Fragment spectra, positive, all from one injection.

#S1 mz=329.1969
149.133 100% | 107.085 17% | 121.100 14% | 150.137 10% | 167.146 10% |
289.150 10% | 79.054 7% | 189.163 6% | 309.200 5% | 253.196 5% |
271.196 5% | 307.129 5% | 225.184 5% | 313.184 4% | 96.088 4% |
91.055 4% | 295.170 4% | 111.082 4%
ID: Ion C17H29O6+, likely [M+H]+ of C17H28O6; structure open. This scan alone may not settle the call. Confidence 0.75. tR 5.3 min.
Fragment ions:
- 79.054 C6H7+
- 107.085 C8H11+
- 121.100 C9H13+
- 149.133 C11H17+ loss of C6H12O6
- 189.163 C14H21+ loss of C3H8O6
- 225.184 C14H25O2+ loss of C3H4O4

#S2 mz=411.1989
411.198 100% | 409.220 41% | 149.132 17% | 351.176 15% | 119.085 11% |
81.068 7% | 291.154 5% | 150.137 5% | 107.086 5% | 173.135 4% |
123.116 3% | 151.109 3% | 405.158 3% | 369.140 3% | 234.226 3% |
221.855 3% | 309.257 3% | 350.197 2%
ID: Ion C19H32NaO8+, likely [M+Na]+ of C19H32O8; structure open. Confidence 0.87. tR 5.3 min.
Fragment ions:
- 107.086 C8H11+
- 119.085 C9H11+
- 123.116 C9H15+
- 149.132 C11H17+
- 151.109 C8H16NaO+
- 291.154 C15H24NaO4+ loss of C4H8O4
- 351.176 C17H28NaO6+ loss of C2H4O2
- 411.198 C19H32NaO8+ (precursor)

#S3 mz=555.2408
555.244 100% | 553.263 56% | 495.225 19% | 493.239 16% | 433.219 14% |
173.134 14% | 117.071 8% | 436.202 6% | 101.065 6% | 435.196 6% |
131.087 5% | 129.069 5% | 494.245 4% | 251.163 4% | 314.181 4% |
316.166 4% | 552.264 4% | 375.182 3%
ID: Best ion formula, uncertain: C25H40NaO12+. Another ion of the same compound would help confirm this. tR 5.2 min.

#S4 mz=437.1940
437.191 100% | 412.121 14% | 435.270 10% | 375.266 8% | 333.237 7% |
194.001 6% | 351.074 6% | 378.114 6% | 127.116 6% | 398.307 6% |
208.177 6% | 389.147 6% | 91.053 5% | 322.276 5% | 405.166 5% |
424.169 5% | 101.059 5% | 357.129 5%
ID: Best ion formula, uncertain: C24H30NaO6+. This scan alone may not settle the call. tR 5.3 min.

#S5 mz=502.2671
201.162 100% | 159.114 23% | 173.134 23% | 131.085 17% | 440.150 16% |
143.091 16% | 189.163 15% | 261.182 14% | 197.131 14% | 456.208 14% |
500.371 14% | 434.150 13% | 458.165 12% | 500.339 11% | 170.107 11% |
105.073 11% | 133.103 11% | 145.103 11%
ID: Best ion formula, uncertain: C24H40NO10+. This scan alone may not settle the call. Much of the strong signal is not assigned to this ion. tR 5.7 min.

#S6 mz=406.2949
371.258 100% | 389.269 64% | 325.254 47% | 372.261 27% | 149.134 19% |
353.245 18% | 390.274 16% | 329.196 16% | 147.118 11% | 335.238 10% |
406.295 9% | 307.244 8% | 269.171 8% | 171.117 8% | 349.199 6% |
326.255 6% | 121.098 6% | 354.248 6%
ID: Ion C24H40NO4+, likely [M+NH4]+ of C24H36O4; structure open. This scan alone may not settle the call. Confidence 0.82. tR 5.2 min.
Structure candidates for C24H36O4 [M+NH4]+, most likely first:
- 3,12-Diketocholanic acid, CC(CCC(=O)O)C1CCC2C3CCC4CC(=O)CCC4(C)C3CC(=O)C12C (0.29)
- 3,7-Diketocholanic acid, CC(CCC(=O)O)C1CCC2C3C(=O)CC4CC(=O)CCC4(C)C3CCC12C (0.08)
- 3,6-Diketocholanic acid, CC(CCC(=O)O)C1CCC2C3CC(=O)C4CC(=O)CCC4(C)C3CCC12C (0.06)
- CC(CCC(=O)O)CC12CCCC1C1C(=O)CC3CC(=O)CCC3(C)C1CC2 (0.03)
- not listed (0.54)
Fragment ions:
- 171.117 C13H15+
- 335.238 C24H31O+ loss of H9NO3
- 353.245 C24H33O2+ loss of 2 H2O + NH3
- 371.258 C24H35O3+ loss of H2O + NH3
- 389.269 C24H37O4+ loss of NH3
- 406.295 C24H40NO4+ (precursor)

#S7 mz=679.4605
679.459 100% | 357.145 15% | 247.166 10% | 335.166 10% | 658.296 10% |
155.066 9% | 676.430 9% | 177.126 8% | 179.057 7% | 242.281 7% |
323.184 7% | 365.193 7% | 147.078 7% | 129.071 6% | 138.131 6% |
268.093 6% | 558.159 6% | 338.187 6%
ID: Best ion formula, uncertain: C33H68NaO12+. Another ion of the same compound would help confirm this. tR 5.3 min.

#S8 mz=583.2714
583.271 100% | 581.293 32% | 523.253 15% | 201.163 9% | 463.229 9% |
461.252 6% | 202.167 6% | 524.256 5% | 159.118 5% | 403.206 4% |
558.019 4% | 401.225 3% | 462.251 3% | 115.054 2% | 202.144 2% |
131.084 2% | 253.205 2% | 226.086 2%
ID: Best ion formula, uncertain: C27H44NaO12+. Confidence 0.57. tR 5.6 min.
Fragment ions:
- 115.054 C9H7+
- 131.084 C10H11+
- 201.163 C15H21+
- 403.206 C21H32NaO6+ loss of C6H12O6
- 583.271 C27H44NaO12+ (precursor)

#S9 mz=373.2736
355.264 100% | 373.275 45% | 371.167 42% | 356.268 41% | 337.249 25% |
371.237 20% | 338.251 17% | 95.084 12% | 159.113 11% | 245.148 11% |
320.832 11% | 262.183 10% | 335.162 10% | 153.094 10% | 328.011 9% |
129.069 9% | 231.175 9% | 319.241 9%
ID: The ion is C24H37O3+. tR 5.5 min.

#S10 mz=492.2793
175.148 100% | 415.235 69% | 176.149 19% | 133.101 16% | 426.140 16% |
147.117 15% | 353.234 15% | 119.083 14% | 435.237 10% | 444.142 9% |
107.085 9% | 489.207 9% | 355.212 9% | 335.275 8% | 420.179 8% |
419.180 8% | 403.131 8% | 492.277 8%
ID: Ion C23H42NO10+, likely [M+NH4]+ of C23H38O10; structure open. This scan alone may not settle the call. Confidence 0.87. tR 5.5 min.
Fragment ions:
- 107.085 C8H11+
- 133.101 C10H13+
- 147.117 C11H15+
- 175.148 C13H19+
- 353.234 C20H33O5+ loss of C3H9NO5
- 355.212 C19H31O6+ loss of C4H11NO4
- 492.277 C23H42NO10+ (precursor)

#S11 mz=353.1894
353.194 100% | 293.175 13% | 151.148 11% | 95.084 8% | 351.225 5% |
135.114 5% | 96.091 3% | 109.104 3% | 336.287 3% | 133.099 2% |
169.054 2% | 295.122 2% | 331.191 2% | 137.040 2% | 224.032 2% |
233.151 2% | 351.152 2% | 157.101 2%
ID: Small ions: 157.101 C12H13+, 151.148 C11H19+. tR 5.6 min.

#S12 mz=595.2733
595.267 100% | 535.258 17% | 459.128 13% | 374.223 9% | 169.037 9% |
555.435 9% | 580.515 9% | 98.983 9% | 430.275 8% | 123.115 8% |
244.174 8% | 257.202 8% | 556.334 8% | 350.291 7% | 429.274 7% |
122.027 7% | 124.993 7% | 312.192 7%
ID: Best ion formula, uncertain: C28H44NaO12+. This scan alone may not settle the call. tR 5.6 min.

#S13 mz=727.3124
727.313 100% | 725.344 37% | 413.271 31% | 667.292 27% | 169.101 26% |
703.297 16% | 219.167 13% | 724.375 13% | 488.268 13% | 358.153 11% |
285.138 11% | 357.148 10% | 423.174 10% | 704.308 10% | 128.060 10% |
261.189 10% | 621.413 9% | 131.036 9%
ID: Best ion formula, uncertain: C33H52NaO16+. Another ion of the same compound would help confirm this. tR 5.5 min.

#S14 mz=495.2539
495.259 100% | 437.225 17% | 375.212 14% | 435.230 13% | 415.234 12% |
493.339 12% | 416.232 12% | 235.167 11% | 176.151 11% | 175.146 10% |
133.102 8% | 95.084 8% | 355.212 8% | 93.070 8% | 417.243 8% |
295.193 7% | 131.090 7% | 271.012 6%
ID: Precursor loses C2H4O2 to 435.230. Small ions: 93.070 C7H9+. tR 5.4 min.

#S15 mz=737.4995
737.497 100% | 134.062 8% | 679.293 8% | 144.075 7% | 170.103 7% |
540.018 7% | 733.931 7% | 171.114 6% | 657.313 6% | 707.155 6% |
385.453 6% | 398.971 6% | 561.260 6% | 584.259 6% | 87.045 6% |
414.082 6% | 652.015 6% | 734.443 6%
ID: Best ion formula, uncertain: C36H74NaO13+. Another ion of the same compound would help confirm this. tR 5.6 min.

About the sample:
Source: Homo sapiens
Acquired on: maXis
Study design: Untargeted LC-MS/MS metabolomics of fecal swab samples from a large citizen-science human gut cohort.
Sample: clinical group: healthy; material: feces; extract: 90% ethanol, resuspended in 50% methanol
Dataset: AmericanGut3K dataset
